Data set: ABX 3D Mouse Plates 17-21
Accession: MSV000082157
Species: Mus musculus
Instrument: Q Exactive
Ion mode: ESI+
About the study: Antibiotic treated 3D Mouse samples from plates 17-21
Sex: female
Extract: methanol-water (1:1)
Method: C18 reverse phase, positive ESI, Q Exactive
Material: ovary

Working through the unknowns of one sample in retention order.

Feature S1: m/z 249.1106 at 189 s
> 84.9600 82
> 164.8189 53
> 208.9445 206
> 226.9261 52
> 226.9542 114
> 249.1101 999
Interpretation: The ion is C12H18NaO4+. This ion alone may not settle the call.

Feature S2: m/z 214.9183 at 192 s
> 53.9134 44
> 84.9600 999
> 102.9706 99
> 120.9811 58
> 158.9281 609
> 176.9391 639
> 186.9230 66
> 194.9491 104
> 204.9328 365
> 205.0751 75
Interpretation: Likely inorganic or metal-containing ion.

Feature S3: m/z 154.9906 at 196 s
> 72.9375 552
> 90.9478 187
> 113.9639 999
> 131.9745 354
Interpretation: Likely inorganic or metal-containing ion.

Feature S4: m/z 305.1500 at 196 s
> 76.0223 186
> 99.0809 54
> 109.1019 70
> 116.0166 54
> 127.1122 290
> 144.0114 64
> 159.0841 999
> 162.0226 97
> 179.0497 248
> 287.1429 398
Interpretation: Fragments with one fitting formula: 127.1122 C8H15O+, 109.1019 C8H13+, 99.0809 C6H11O+. No formula scored well. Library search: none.

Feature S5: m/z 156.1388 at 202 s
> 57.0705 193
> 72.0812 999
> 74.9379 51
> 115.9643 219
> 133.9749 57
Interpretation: C9H18NO+; most likely C9H17NO as [M+H]+. No structure assigned.
Assigned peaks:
- 57.0705 C4H9+
- 72.0812 C4H10N+

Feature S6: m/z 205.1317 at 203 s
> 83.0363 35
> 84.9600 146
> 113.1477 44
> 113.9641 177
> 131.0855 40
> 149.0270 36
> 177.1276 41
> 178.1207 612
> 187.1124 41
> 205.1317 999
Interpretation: Best ion formula, uncertain: C10H18N2NaO+.
Assigned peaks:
- 131.0855 C10H11+
- 178.1207 C9H17NNaO+
- 205.1317 C10H18N2NaO+ precursor

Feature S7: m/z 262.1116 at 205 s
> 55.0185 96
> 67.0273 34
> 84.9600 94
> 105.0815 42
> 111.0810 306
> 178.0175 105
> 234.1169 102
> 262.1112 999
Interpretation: Neutral losses: CO to 234.1169. Fragments with one fitting formula: 111.0810 C7H11O+, 55.0185 C3H3O+. Formula candidates: C11H20NO4S+ (score 0.35, explains 68%). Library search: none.

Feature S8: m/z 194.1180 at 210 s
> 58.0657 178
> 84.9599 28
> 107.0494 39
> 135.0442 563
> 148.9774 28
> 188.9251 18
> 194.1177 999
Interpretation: Tentatively (4-carboxyphenyl)methyl-trimethylazanium, C[N+](C)(C)Cc1ccc(C(=O)O)cc1 (C11H16NO2, [M]+).
Possible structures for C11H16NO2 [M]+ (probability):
- (4-carboxyphenyl)methyl-trimethylazanium, C[N+](C)(C)Cc1ccc(C(=O)O)cc1: 0.57
- (3-carboxyphenyl)methyl-trimethylazanium, C[N+](C)(C)Cc1cccc(C(=O)O)c1: 0.06
- something else: 0.37
Assigned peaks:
- 58.0657 C3H8N+
- 107.0494 C7H7O+
- 135.0442 C8H7O2+
- 194.1177 C11H16NO2+ precursor
